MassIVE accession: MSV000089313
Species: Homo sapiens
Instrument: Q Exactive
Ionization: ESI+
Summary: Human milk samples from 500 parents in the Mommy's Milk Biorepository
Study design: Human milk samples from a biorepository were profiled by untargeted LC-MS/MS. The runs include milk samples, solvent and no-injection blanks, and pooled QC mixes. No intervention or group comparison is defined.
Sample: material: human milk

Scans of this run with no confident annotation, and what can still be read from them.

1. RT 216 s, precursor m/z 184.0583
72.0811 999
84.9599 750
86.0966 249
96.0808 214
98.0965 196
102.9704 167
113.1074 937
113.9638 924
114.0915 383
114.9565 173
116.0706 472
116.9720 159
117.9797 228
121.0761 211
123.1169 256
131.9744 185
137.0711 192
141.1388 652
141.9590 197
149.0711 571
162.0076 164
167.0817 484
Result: Tentative composition C6H11NNaO4+. Much of the strong signal is not assigned to this ion.

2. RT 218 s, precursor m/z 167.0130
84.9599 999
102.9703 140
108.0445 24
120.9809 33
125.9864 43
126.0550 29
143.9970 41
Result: Reads as inorganic or metal-containing ion.

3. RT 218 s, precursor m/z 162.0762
60.0449 105 C2H6NO+
61.0289 101 C2H5O2+
69.0339 104 C4H5O+
70.0655 112 C4H8N+
72.0446 58 C3H6NO+
73.0287 449 C3H5O2+
74.0603 185 C3H8NO+
84.9598 129
85.0286 172 C4H5O2+
86.0238 103 C3H4NO2+
96.0444 89 C5H6NO+
97.0284 76 C5H5O2+
98.0600 84 C5H8NO+
99.0441 57 C5H7O2+
105.0336 599
116.0707 999 C5H10NO2+
117.0547 107 C5H9O3+
126.0550 72 C6H8NO2+
134.0813 311 C5H12NO3+
144.0658 312 C6H10NO3+
145.0763 78
162.0760 168 C6H12NO4+ precursor
Result: Likely formula C6H11NO4 ([M+H]+, ion C6H12NO4+).

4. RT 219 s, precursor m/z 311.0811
67.0546 62 C5H7+
74.0968 76
76.0322 58
91.8897 141
91.8928 203
92.0495 72 C6H6N+ from *c1ccc(N)cc1
106.8578 70
108.0445 235 C6H6NO+
139.9762 65
156.0116 583 C6H6NO2S+ from *S(=O)(=O)c1ccc(N)cc1
156.0771 571 C6H10N3O2+ from *Nc1cc(OC)nc(OC)n1
197.2337 74
201.2203 69
218.0232 96 C6H8N3O4S+ from *S(=O)(=O)Nc1cc(OC)nc(OC)n1
245.1033 102 C12H13N4O2+
311.0813 999 C12H15N4O4S+ precursor
Result: [M+H]+ of C12H14N4O4S, probably Sulfadimethoxine, COc1cc(NS(=O)(=O)c2ccc(N)cc2)nc(OC)n1. Likely class: Benzene and substituted derivatives.
Ranked candidates for C12H14N4O4S [M+H]+: 78% Sulfadimethoxine, COc1cc(NS(=O)(=O)c2ccc(N)cc2)nc(OC)n1; 7% Sulfadoxine, COc1ncnc(NS(=O)(=O)c2ccc(N)cc2)c1OC; 6% sulphamoprine, COc1cc(OC)nc(NS(=O)(=O)c2ccc(N)cc2)n1; 9% not listed

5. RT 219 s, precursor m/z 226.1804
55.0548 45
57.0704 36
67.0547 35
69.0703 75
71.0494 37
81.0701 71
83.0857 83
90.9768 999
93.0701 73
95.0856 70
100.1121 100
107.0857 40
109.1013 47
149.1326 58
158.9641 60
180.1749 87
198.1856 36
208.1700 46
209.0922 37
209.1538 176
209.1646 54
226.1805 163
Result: Tentative composition C13H24NO2+. Much of the strong signal is not assigned to this ion.

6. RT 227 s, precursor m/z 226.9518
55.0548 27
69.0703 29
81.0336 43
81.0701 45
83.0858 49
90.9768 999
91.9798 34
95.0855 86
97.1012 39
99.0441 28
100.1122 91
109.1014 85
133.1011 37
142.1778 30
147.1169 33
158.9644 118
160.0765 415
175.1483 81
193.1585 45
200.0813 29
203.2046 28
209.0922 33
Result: Reads as salt cluster ion (C3H3O6Na4+).

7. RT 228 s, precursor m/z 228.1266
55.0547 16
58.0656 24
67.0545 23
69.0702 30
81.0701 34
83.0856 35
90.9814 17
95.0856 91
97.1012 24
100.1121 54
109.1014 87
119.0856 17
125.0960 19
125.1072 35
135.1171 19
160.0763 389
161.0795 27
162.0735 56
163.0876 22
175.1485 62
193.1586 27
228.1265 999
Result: Low-mass fragments fit 125.1072 C7H13N2+, 109.1014 C8H13+, 100.1121 C6H14N+, 97.1012 C7H13+, 95.0856 C7H11+, 83.0856 C6H11+, 81.0701 C6H9+, 69.0702 C5H9+, 67.0545 C5H7+, 58.0656 C3H8N+. Formula: undetermined. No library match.

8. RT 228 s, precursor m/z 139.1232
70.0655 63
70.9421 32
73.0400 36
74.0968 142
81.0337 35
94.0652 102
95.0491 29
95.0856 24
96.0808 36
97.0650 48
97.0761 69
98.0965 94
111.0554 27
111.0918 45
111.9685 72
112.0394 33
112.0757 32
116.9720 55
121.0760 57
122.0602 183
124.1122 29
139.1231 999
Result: Tentative composition C8H15N2+.

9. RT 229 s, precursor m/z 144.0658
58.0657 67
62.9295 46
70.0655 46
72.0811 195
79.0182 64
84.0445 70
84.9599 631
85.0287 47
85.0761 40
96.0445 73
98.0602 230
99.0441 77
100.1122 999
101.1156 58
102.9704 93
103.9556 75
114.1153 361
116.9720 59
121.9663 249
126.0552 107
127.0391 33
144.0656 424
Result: The ion is C6H10NO3+. This ion alone may not settle the call. Much of the strong signal is not assigned to this ion.

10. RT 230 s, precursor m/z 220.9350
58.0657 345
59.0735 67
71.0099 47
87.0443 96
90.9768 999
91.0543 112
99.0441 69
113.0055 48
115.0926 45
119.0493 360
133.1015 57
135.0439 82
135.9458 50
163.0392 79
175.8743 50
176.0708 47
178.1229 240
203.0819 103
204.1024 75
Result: Formula: undetermined. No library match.

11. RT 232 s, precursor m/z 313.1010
90.9766 21
214.0323 999 C12H8NOS+
215.0353 152
231.0350 42
269.0867 28
286.0902 52 C16H16NO2S+
296.0983 208 C17H16N2OS+•
297.1013 49
313.1016 175 C17H17N2O2S+ precursor
Result: Tentative composition C17H17N2O2S+.

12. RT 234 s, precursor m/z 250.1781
50.0550 29
57.0704 58 C4H9+
59.0497 375 C3H7O+
68.9428 33
78.9656 38
83.9367 36
107.9381 41
173.0712 61
215.0819 65
233.0924 55
250.1781 999 C13H25NNaO2+ precursor
Result: Tentatively 13-aminotridec-8-enoic acid, NCCCCC=CCCCCCCC(=O)O or a related isomer (C13H25NO2, [M+Na]+). Likely class: Fatty Acyls. This ion alone may not settle the call.

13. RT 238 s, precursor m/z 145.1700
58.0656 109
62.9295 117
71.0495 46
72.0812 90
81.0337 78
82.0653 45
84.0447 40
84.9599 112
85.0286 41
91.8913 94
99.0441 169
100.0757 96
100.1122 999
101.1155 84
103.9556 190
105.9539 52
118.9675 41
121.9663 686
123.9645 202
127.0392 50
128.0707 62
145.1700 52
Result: Likely formula C8H20N2 ([M+H]+, ion C8H21N2+). Much of the strong signal is not assigned to this ion.

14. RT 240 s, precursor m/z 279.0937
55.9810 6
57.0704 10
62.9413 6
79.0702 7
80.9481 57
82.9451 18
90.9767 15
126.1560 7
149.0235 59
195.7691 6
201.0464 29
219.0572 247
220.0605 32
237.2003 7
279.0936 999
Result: Tentative composition C18H16OP+.

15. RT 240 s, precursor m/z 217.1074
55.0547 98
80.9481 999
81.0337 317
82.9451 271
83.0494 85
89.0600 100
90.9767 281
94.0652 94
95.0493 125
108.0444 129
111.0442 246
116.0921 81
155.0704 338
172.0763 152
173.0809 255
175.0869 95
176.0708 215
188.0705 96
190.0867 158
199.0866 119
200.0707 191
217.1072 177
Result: Tentative composition C10H17O5+. This spectrum alone may not be enough to confirm it. Much of the strong signal is not assigned to this ion.

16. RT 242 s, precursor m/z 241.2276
57.0704 61 C4H9+
58.0738 53
61.0401 201
63.0337 54
69.0702 154 C5H9+
71.0494 62 C4H7O+
73.0400 780 C2H5N2O+
81.0337 89 C5H5O+
81.0702 123 C6H9+
83.0857 253 C6H11+
95.0855 69 C7H11+
97.1013 63 C7H13+
100.1122 167 C6H14N+
106.9505 92
107.0858 65 C8H11+
109.1012 105 C8H13+
111.0440 62
127.1118 70 C8H15O+
158.1545 67 C9H20NO+
168.8816 65
197.0708 56
241.2274 999 C14H29N2O+ precursor
Result: Likely formula C14H28N2O ([M+H]+, ion C14H29N2O+).

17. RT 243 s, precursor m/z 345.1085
65.0107 26
73.9090 30
80.9481 149
99.0441 35 C5H7O2+
100.0543 34
109.1019 31
123.0805 36 C8H11O+
177.8071 30
240.2325 40
241.2357 112
256.0966 38 C15H14NO3+
268.0972 94 C16H14NO3+
284.0919 212 C16H14NO4+
345.1084 999 C17H17N2O6+ precursor
Result: [M+H]+ of C17H16N2O6; best candidate, uncertain: Dehydronifedipine, COC(=O)c1c(C)nc(C)c(C(=O)OC)c1-c1ccccc1[N+](=O)[O-].
Ranked candidates for C17H16N2O6 [M+H]+: 55% Dehydronifedipine, COC(=O)c1c(C)nc(C)c(C(=O)OC)c1-c1ccccc1[N+](=O)[O-]; 45% not listed

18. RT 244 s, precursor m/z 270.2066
69.0704 34
71.0496 35
81.0338 34
107.0858 31
109.1013 53 C8H13+
123.1170 34
133.1653 28
134.0686 30
139.1046 28
164.8126 33
173.0499 32
186.8246 31
195.1381 166 C12H19O2+
213.9836 37
225.1488 999 C13H21O3+
226.1525 236
229.8983 39
252.0872 40
255.1593 152
Result: Tentative composition C15H28NO3+.

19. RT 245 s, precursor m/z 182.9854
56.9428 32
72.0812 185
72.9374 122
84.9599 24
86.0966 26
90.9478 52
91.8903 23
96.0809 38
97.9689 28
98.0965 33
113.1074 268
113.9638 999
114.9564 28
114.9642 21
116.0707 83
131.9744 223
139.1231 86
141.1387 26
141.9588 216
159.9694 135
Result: Reads as inorganic or metal-containing ion.

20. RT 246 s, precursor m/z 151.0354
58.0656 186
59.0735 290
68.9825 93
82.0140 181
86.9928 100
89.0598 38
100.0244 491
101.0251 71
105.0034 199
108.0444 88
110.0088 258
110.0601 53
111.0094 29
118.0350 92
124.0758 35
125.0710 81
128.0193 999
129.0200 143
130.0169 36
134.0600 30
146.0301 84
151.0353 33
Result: Reads as magnesium adduct ion (MgC5H7N2O2+). This scan alone may not settle the call.

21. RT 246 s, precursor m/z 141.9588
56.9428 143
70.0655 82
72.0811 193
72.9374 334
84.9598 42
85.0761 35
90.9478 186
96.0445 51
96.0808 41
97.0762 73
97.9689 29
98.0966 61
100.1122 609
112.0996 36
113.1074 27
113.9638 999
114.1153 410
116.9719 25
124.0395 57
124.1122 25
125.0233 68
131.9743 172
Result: Reads as inorganic or metal-containing ion.

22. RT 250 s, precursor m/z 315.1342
60.0449 117 C2H6NO+
81.0701 25
107.0493 42 C7H7O+
132.0446 484 C8H6NO+
133.0478 41
164.0708 999 C9H10NO2+ from *Cc1ccc(NC(=O)OC)cc1
165.0741 109
254.1055 26
280.2639 29
Result: [M+H]+ of C17H18N2O4, probably COC(=O)Nc1ccc(Cc2ccc(NC(=O)OC)cc2)cc1. Likely class: Benzene and substituted derivatives.
Ranked candidates for C17H18N2O4 [M+H]+: 74% COC(=O)Nc1ccc(Cc2ccc(NC(=O)OC)cc2)cc1; 26% not listed
